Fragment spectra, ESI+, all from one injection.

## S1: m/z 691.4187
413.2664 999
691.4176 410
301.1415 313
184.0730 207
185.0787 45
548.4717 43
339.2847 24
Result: Likely formula C40H60O8 ([M+Na]+, ion C40H60NaO8+). tR 5.3 min.
Peaks:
- 691.4176 = C40H60NaO8+ (precursor)
- 184.0730 = C9H12O4+•

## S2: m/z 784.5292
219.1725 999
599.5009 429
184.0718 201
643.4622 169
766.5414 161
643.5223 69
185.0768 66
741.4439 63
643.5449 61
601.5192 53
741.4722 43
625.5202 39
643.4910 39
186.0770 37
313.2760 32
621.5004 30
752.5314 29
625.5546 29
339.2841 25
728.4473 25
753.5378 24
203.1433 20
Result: Ion formula probably C48H70N3O6+. A better scan would help confirm this. tR 5.7 min.
Peaks:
- 643.5223 = C43H67N2O2+
- 643.4622 = C45H59N2O+
- 219.1725 = C13H21N3+•
- 184.0718 = C7H10N3O3+
Structure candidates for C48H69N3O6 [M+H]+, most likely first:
- 0.29 Irganox 3114, CC(C)(C)c1cc(Cn2c(=O)n(Cc3cc(C(C)(C)C)c(O)c(C(C)(C)C)c3)c(=O)n(Cc3cc(C(C)(C)C)c(O)c(C(C)(C)C)c3)c2=O)cc(C(C)(C)C)c1O
- 0.71 none of these

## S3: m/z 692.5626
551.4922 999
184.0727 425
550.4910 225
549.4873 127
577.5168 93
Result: Candidate ion formulas, none certain: C38H79NO7P+, score 0.25. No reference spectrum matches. tR 6.3 min.

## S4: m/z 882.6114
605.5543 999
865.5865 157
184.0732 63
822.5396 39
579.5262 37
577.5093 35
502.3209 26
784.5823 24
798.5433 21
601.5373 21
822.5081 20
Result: Ion formula probably C45H89NO13P+. A better scan would help confirm this. tR 6.4 min.
Peaks:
- 184.0732 = C5H15NO4P+

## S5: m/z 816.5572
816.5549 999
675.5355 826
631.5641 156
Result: Ion formula probably C47H79NO8P+. Class: Glycerophospholipids. tR 6.6 min.
Peaks:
- 816.5549 = C47H79NO8P+ (precursor)
- 675.5355 = C45H71O4+
- 631.5641 = C41H75O4+

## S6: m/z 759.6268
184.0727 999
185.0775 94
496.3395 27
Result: Tentatively the lipid SM 38:2;O2 (C43H85N2O6P, [M+H]+). The selected precursor is its M+2 isotope peak. tR 6.6 min.

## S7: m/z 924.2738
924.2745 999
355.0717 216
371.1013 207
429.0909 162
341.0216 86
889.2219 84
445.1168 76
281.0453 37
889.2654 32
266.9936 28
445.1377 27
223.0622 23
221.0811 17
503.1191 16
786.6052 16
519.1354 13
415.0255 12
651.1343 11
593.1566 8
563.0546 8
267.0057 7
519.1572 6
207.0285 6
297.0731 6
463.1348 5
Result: Likely siloxane background ion. tR 6.8 min.

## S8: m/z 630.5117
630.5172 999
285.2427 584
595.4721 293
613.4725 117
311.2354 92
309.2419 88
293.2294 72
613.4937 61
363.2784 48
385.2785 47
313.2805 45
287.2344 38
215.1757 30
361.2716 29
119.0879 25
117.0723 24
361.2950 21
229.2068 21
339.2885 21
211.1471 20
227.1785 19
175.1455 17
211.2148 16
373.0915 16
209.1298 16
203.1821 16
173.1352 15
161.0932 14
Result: Losses from the precursor: H2O + NH3 to 595.4721. No confident formula. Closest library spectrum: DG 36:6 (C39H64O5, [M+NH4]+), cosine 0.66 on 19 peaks; too weak to name it. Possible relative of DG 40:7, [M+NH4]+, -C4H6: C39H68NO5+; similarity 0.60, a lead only. tR 6.9 min.

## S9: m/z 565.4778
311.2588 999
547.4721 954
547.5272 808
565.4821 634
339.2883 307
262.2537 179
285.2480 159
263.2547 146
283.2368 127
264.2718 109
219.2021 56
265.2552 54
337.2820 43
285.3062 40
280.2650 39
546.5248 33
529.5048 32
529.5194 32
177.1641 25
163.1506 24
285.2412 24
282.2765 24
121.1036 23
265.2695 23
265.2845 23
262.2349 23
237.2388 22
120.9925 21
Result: Likely formula C35H64O5 ([M+H]+, ion C35H65O5+). Class: Glycerolipids. tR 7.1 min.
Peaks:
- 565.4821 = C35H65O5+ (precursor)
- 547.4721 = C35H63O4+ loss of H2O
- 339.2883 = C21H39O3+
- 311.2588 = C19H35O3+

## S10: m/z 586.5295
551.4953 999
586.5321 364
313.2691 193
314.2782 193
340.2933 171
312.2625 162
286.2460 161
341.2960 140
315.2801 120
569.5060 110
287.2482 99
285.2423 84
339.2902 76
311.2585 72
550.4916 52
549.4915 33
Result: Candidate ion formulas, none certain: C37H68N3O2+, score 0.80. Assuming C37H68N3O2+: main product ions: 569.5060 C37H65N2O2+, 551.4953 C37H63N2O+, 341.2960 C23H37N2+, 340.2933 C19H38N3O2+, 315.2801 C21H35N2+, 314.2782 C17H36N3O2+, 312.2625 C17H34N3O2+, 287.2482 C19H31N2+. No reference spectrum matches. tR 7.4 min.

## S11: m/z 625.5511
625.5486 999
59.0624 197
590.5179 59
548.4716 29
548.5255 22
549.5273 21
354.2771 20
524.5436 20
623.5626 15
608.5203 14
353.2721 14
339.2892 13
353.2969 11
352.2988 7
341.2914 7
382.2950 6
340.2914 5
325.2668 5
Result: The ion is C37H73N2O5+. This ion alone may not settle the call. tR 7.5 min.

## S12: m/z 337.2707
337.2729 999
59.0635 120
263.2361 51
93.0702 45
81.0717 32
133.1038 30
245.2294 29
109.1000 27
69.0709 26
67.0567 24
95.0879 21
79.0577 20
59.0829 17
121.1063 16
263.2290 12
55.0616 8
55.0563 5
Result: By mass alone: 93.0702 C7H9+, 69.0709 C5H9+. No confident formula. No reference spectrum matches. tR 7.6 min.

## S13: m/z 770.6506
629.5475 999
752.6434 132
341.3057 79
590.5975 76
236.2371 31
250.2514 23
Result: The ion is C45H88NO8+. tR 7.7 min.

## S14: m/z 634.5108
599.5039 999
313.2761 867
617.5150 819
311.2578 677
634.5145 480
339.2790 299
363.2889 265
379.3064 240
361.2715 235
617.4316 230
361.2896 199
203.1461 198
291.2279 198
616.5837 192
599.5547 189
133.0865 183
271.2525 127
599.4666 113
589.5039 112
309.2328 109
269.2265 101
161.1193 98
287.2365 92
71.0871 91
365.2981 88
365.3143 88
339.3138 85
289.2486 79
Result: By mass alone: 133.0865 C6H13O3+. No confident formula. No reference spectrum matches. tR 7.8 min.

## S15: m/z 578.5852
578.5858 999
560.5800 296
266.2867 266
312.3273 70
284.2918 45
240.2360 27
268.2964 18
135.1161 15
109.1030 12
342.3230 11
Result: Likely formula C38H75NO2 ([M+H]+, ion C38H76NO2+). A better scan would help confirm this. tR 8.1 min.
Peaks:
- 578.5858 = C38H76NO2+ (precursor)
- 560.5800 = C38H74NO+ loss of H2O
- 312.3273 = C20H42NO+
- 135.1161 = C10H15+

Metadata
Run details: run type: pooled QC; method: positive mode QTOF
Project: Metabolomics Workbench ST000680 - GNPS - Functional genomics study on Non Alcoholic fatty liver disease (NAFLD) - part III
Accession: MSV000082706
